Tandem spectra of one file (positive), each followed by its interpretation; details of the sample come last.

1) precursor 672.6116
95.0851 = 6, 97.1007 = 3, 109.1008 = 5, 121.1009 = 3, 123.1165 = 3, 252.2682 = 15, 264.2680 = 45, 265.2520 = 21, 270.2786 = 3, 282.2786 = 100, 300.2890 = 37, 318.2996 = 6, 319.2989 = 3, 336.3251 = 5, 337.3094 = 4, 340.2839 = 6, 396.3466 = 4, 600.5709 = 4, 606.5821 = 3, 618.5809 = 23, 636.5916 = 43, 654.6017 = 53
A weak lead: Cer 40:0;O5, C40H81NO6, [M+H]+. Eluted at 23.0 min.
Assigned peaks: 95.0851 C7H11+; 109.1008 C8H13+; 252.2682 C17H34N+; 264.2680 C18H34N+; 265.2520 C18H33O+; 282.2786 C18H36NO+; 300.2890 C18H38NO2+; 318.2996 C18H40NO3+; 336.3251 C22H42NO+; 337.3094 C22H41O2+; 340.2839 C20H38NO3+; 600.5709 C40H74NO2+ (loss of H8O4); 618.5809 C40H76NO3+ (loss of 3 H2O); 636.5916 C40H78NO4+ (loss of 2 H2O); 654.6017 C40H80NO5+ (loss of H2O)

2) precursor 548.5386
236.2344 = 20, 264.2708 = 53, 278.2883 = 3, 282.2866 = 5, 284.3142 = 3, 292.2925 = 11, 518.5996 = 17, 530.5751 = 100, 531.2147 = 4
Best ion formula, uncertain: C36H70NO2+. Much of the strong signal is not assigned to this ion. Eluted at 22.8 min.

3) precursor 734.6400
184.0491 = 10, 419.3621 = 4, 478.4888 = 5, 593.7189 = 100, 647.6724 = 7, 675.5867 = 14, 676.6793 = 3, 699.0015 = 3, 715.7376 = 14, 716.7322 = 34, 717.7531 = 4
Best ion formula, uncertain: C42H89NO6P+. This scan alone may not settle the call. Eluted at 23.0 min.

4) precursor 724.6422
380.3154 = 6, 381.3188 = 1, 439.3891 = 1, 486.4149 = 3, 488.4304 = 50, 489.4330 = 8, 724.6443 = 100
Formula candidates: C44H86NO6+ (score 0.87, explains 75%). Under C44H86NO6+: peaks explained: 488.4304 C28H58NO5+, 486.4149 C28H56NO5+, 380.3154 C23H42NO3+. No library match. Eluted at 22.7 min.

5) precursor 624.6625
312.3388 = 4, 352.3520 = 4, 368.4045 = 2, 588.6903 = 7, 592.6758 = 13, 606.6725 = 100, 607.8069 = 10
Likely inorganic or metal-containing ion. This scan alone may not settle the call. Eluted at 23.0 min.

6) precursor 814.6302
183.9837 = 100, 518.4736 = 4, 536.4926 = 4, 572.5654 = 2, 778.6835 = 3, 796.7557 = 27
Best ion formula, uncertain: C46H89NO8P+. This scan alone may not settle the call. Much of the strong signal is not assigned to this ion. Eluted at 23.2 min.

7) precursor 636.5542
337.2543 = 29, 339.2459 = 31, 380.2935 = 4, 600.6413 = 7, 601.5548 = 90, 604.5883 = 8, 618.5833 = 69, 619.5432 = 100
Best ion formula, uncertain: C39H74NO5+. This scan alone may not settle the call. Much of the strong signal is not assigned to this ion. Eluted at 22.9 min.

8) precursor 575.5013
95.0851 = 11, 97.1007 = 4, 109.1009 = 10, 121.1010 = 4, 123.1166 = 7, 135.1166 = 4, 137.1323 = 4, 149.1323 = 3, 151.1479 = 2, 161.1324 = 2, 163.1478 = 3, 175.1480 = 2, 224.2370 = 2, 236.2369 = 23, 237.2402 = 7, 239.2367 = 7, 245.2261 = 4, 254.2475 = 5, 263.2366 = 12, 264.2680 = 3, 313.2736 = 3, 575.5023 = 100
Composition C37H67O4+; not identified further. Eluted at 22.7 min.
Assigned peaks: 95.0851 C7H11+; 97.1007 C7H13+; 109.1009 C8H13+; 121.1010 C9H13+; 123.1166 C9H15+; 135.1166 C10H15+; 137.1323 C10H17+; 149.1323 C11H17+; 151.1479 C11H19+; 161.1324 C12H17+; 163.1478 C12H19+; 175.1480 C13H19+; 239.2367 C16H31O+; 245.2261 C18H29+; 263.2366 C18H31O+; 313.2736 C19H37O3+; 575.5023 C37H67O4+ (precursor)

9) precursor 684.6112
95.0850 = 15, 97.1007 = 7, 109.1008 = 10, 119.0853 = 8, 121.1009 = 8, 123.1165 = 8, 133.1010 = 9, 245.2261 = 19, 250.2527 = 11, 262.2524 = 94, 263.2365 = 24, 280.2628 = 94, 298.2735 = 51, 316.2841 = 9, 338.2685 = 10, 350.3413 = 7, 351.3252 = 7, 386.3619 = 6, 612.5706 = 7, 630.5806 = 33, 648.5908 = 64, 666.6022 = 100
A weak lead: Cer 41:1;O5, C41H81NO6, [M+H]+. Eluted at 23.1 min.
Assigned peaks: 95.0850 C7H11+; 97.1007 C7H13+; 109.1008 C8H13+; 119.0853 C9H11+; 121.1009 C9H13+; 123.1165 C9H15+; 133.1010 C10H13+; 245.2261 C18H29+; 250.2527 C17H32N+; 262.2524 C18H32N+; 263.2365 C18H31O+; 280.2628 C18H34NO+; 298.2735 C18H36NO2+; 316.2841 C18H38NO3+; 338.2685 C20H36NO3+; 350.3413 C23H44NO+; 351.3252 C23H43O2+; 386.3619 C23H48NO3+; 612.5706 C41H74NO2+ (loss of H8O4); 630.5806 C41H76NO3+ (loss of 3 H2O); 648.5908 C41H78NO4+ (loss of 2 H2O); 666.6022 C41H80NO5+ (loss of H2O)

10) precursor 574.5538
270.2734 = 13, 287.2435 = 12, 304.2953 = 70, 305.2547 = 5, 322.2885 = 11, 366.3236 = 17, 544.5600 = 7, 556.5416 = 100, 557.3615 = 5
Best ion formula, uncertain: C38H72NO2+. This scan alone may not settle the call. Much of the strong signal is not assigned to this ion. Eluted at 22.9 min.

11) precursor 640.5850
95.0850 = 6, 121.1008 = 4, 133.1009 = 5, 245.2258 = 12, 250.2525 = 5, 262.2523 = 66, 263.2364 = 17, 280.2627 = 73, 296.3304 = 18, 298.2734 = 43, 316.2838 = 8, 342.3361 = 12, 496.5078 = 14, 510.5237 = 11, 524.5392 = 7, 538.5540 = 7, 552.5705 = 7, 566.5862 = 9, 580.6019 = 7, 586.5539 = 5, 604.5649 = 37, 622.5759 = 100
A weak lead: Cer 39:1;O4, C39H77NO5, [M+H]+. Eluted at 22.8 min.
Assigned peaks: 95.0850 C7H11+; 121.1008 C9H13+; 133.1009 C10H13+; 245.2258 C18H29+; 250.2525 C17H32N+; 262.2523 C18H32N+; 263.2364 C18H31O+; 280.2627 C18H34NO+; 296.3304 C20H42N+; 298.2734 C18H36NO2+; 316.2838 C18H38NO3+; 342.3361 C21H44NO2+; 496.5078 C32H66NO2+; 510.5237 C33H68NO2+; 524.5392 C34H70NO2+; 538.5540 C35H72NO2+; 552.5705 C36H74NO2+ (loss of C3H4O3); 566.5862 C37H76NO2+ (loss of C2H2O3); 586.5539 C39H72NO2+ (loss of 3 H2O); 604.5649 C39H74NO3+ (loss of 2 H2O); 622.5759 C39H76NO4+ (loss of H2O)

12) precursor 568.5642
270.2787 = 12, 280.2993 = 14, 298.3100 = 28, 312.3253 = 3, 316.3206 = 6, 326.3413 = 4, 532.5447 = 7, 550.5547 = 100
A weak lead: Cer 36:0;O2, C36H73NO3, [M+H]+. Eluted at 22.8 min.
Assigned peaks: 270.2787 C17H36NO+; 280.2993 C19H38N+; 298.3100 C19H40NO+; 316.3206 C19H42NO2+; 326.3413 C21H44NO+; 532.5447 C36H70NO+ (loss of 2 H2O); 550.5547 C36H72NO2+ (loss of H2O)

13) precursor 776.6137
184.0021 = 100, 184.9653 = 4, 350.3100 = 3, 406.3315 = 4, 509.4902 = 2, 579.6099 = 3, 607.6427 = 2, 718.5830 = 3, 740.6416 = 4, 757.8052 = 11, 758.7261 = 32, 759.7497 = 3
Best ion formula, uncertain: C43H87NO8P+. Eluted at 22.8 min.

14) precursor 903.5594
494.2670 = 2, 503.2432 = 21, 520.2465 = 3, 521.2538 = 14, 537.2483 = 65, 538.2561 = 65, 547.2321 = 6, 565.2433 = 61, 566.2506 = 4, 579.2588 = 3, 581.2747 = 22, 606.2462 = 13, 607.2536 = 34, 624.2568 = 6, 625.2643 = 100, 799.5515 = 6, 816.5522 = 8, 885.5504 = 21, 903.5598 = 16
Tentatively C=Cc1c(C)c2cc3nc(c4c5nc(cc6[nH]c(cc1[nH]2)c(C)c6CC)C(C)=C5C(=O)OC4(O)C(=O)OC)C(CCC(=O)OCC=C(C)CCCC(C)CCCC(C)CCCC(C)C)C3C or a related isomer (C55H74N4O7, [M+H]+). Eluted at 22.9 min.
Assigned peaks: 537.2483 C32H33N4O4+; 547.2321 C33H31N4O4+; 565.2433 C33H33N4O5+; 581.2747 C34H37N4O5+; 606.2462 C37H36NO7+; 607.2536 C35H35N4O6+; 625.2643 C35H37N4O7+; 885.5504 C55H73N4O6+ (loss of H2O); 903.5598 C55H75N4O7+ (precursor)
Chance of each structure for C55H74N4O7 [M+H]+: C=Cc1c(C)c2cc3nc(c4c5nc(cc6[nH]c(cc1[nH]2)c(C)c6CC)C(C)=C5C(=O)OC4(O)C(=O)OC)C(CCC(=O)OCC=C(C)CCCC(C)CCCC(C)CCCC(C)C)C3C 0.63; other 0.37

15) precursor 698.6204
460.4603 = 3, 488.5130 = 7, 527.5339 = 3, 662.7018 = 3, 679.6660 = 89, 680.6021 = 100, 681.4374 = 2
Likely inorganic or metal-containing ion. Eluted at 22.7 min.

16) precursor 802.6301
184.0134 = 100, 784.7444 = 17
Best ion formula, uncertain: C45H89NO8P+. Eluted at 22.7 min.

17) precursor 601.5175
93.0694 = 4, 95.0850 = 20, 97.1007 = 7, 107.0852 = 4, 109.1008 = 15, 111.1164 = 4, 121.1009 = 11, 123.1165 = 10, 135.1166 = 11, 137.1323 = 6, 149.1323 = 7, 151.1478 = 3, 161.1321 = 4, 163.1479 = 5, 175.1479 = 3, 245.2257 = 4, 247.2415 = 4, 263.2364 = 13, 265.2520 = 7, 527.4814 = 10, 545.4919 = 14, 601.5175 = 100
Ion C39H69O4+, likely [M+H-H2O]+ of C39H70O5; structure open. Eluted at 22.8 min.
Assigned peaks: 93.0694 C7H9+; 95.0850 C7H11+; 97.1007 C7H13+; 107.0852 C8H11+; 109.1008 C8H13+; 111.1164 C8H15+; 121.1009 C9H13+; 123.1165 C9H15+; 135.1166 C10H15+; 137.1323 C10H17+; 149.1323 C11H17+; 151.1478 C11H19+; 161.1321 C12H17+; 163.1479 C12H19+; 175.1479 C13H19+; 245.2257 C18H29+; 247.2415 C18H31+; 263.2364 C18H31O+; 265.2520 C18H33O+; 527.4814 C36H63O2+ (loss of C3H6O2); 545.4919 C36H65O3+ (loss of C3H4O); 601.5175 C39H69O4+ (precursor)

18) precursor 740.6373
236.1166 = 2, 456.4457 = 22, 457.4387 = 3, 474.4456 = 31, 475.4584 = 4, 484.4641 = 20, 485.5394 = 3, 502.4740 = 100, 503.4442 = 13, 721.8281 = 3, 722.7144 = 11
Composition C44H86NO7+; not identified further. Likely class: Glycerolipids. This scan alone may not settle the call. Eluted at 22.9 min.
Assigned peaks: 502.4740 C34H62O2+•

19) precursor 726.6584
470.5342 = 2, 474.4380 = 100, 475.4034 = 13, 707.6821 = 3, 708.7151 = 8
Best ion formula, uncertain: C44H88NO6+. This scan alone may not settle the call. Much of the strong signal is not assigned to this ion. Eluted at 23.1 min.

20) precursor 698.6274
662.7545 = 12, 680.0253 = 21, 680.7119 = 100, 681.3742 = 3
Best ion formula, uncertain: C42H84NO6+. Another ion of the same compound would help confirm this. Much of the strong signal is not assigned to this ion. Eluted at 22.8 min.

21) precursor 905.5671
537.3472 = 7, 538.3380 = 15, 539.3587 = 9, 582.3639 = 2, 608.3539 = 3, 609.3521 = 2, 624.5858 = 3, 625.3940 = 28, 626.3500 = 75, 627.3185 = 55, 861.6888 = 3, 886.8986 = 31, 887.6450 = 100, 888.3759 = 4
Best ion formula, uncertain: C55H75N4O7+. What was isolated is the M+2 isotope of that ion. Eluted at 22.8 min.

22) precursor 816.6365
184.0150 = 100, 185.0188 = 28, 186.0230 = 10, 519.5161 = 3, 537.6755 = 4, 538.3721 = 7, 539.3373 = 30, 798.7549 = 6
A weak lead: PC 38:2, C46H88NO8P, [M+H]+. What was isolated is the M+2 isotope of that ion. Eluted at 22.9 min.

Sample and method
Source given for the study: soil microbial community
Mass spectrometer: LTQ Orbitrap Velos Pro
Preparation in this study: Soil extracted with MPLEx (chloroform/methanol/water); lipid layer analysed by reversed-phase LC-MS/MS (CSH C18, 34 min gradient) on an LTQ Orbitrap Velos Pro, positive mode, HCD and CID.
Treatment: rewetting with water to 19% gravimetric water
Time: 90 min after wet-up
Material: arid grassland soil
Method: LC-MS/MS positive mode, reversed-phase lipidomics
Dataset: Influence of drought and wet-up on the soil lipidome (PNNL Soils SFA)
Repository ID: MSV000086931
